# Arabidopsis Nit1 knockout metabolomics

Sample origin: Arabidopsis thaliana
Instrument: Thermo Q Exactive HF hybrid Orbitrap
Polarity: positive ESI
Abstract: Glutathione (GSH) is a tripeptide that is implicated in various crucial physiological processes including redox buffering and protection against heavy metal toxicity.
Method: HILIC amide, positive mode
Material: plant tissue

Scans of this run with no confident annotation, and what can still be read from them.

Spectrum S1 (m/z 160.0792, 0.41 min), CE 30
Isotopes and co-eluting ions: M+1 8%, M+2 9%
53.039 22 C4H5+
61.011 6 C2H5S+
65.006 15 CH5OS+
67.054 25 C5H7+
69.070 24 C5H9+
77.039 5 C6H5+
79.054 5 C6H7+
95.049 100 C6H7O+
96.081 72 C6H10N+
97.101 5 C7H13+
105.045 42
111.888 4
114.091 4
115.058 6 C6H11S+
125.060 5
142.996 68
143.006 9
160.079 58 C7H14NOS+ precursor
Result: Tentatively 6-methylsulfinylhexanenitrile, C[S+]([O-])CCCCCC#N or a related isomer (C7H13NOS, [M+H]+). Confidence 0.51.
Structure candidates for C7H13NOS [M+H]+, most likely first: 6-methylsulfinylhexanenitrile, C[S+]([O-])CCCCCC#N 0.37; 6-(methylthio)hexanenitrile oxide, CSCCCCCC#[N+][O-] 0.07; not listed 0.56

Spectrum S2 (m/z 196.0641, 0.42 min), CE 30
81.070 19 C6H9+
84.044 19 C4H6NO+
95.086 22
196.065 100 C6H14NO4S+ precursor
Result: Likely formula C6H13NO4S ([M+H]+, ion C6H14NO4S+). This scan alone may not settle the call. Confidence 0.79. The spectrum may be mixed.
Structure candidates for C6H13NO4S [M+H]+, most likely first: MES, O=S(=O)(O)CCN1CCOCC1 0.10; not listed 0.90

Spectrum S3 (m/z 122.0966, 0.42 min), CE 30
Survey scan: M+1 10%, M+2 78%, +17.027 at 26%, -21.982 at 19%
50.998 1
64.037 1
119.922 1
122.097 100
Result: Ion formula probably C8H12N+.

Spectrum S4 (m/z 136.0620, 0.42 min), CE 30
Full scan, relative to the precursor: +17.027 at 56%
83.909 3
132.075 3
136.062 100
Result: Ion formula C5H6N5+; adduct and structure open. This scan alone may not settle the call.

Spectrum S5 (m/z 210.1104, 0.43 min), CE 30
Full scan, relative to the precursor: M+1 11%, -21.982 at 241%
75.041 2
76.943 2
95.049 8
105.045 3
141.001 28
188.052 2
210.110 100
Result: Ion formula probably C9H17NNaO3+. This ion alone may not settle the call.

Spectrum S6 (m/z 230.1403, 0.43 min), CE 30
58.066 1 C3H8N+
107.049 1
124.087 3 C6H10N3+
148.087 2 C8H10N3+
170.119 1
230.140 100 C12H16N5+ precursor
Result: Ion formula probably C12H16N5+. This scan alone may not settle the call. Confidence 0.76.

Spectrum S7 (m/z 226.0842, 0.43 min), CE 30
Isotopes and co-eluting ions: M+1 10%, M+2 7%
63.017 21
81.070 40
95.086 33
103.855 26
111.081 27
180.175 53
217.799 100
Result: Ion formula C9H17KNO3+; adduct and structure open. This ion alone may not settle the call.

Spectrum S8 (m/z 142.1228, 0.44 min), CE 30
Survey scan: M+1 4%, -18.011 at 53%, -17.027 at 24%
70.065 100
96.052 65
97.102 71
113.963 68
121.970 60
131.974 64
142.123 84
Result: Ion formula probably C8H16NO+.

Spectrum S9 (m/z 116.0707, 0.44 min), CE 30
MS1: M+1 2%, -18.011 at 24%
70.065 100 C4H8N+
74.097 7
107.026 5
116.071 24 C5H10NO2+ precursor
Result: Likely formula C5H9NO2 ([M+H]+, ion C5H10NO2+). Class: Carboxylic acids and derivatives. Confidence 0.78.
Structure candidates for C5H9NO2 [M+H]+, most likely first: Proline, O=C(O)C1CCCN1 0.36; not listed 0.64

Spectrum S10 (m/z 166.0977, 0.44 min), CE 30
120.081 9
124.087 100 C6H10N3+
125.071 8 C6H9N2O+
166.098 41 C8H12N3O+ precursor
Result: Likely formula C8H11N3O ([M+H]+, ion C8H12N3O+). Confidence 0.86.

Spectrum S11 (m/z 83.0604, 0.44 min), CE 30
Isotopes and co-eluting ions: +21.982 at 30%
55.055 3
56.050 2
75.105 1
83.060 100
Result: Likely formula C4H6N2 ([M+H]+, ion C4H7N2+).

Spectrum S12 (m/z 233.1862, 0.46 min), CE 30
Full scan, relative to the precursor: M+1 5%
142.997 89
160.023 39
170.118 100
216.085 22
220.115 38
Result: Ion formula probably C11H25N2O3+. Much of the strong signal is not assigned to this ion.

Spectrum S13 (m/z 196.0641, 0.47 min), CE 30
81.070 14 C6H9+
84.044 21 C4H6NO+
95.086 16
196.064 100 C6H14NO4S+ precursor
Result: Likely MES, O=S(=O)(O)CCN1CCOCC1 (C6H13NO4S, [M+H]+). This scan alone may not settle the call. Confidence 0.88. The spectrum may be mixed.
Structure candidates for C6H13NO4S [M+H]+, most likely first: MES, O=S(=O)(O)CCN1CCOCC1 0.88; not listed 0.12

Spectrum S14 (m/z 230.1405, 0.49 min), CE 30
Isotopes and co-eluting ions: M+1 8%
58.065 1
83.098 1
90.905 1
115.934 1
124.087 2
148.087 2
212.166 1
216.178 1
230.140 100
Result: Ion formula probably C12H16N5+. This scan alone may not settle the call.

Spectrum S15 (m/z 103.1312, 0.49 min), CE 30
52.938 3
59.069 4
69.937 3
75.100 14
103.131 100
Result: Ion formula probably C6H16N+. What was isolated is the M+1 isotope of that ion.

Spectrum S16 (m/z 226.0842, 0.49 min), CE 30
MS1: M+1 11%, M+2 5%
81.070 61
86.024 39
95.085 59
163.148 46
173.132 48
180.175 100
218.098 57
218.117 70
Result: Ion formula C9H17KNO3+; adduct and structure open. This ion alone may not settle the call.

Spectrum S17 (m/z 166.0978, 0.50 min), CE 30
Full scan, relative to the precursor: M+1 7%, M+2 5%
120.081 11
124.087 100 C6H10N3+
125.071 9 C6H9N2O+
166.098 41 C8H12N3O+ precursor
Result: Likely formula C8H11N3O ([M+H]+, ion C8H12N3O+). Confidence 0.86.

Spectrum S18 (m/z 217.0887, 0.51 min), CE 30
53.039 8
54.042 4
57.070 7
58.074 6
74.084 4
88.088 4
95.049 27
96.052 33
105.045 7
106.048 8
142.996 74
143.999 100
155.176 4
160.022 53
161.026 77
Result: Probably not a sample metabolite as such: magnesium adduct ion, MgC4H16N3O4Na+. Confidence 0.55.

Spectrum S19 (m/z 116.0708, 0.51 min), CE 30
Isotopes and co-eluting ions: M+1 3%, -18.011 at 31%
70.065 100 C4H8N+
74.097 9
83.979 5
116.071 18 C5H10NO2+ precursor
Result: Likely formula C5H9NO2 ([M+H]+, ion C5H10NO2+). Class: Carboxylic acids and derivatives. Confidence 0.78.
Structure candidates for C5H9NO2 [M+H]+, most likely first: Proline, O=C(O)C1CCCN1 0.36; not listed 0.64
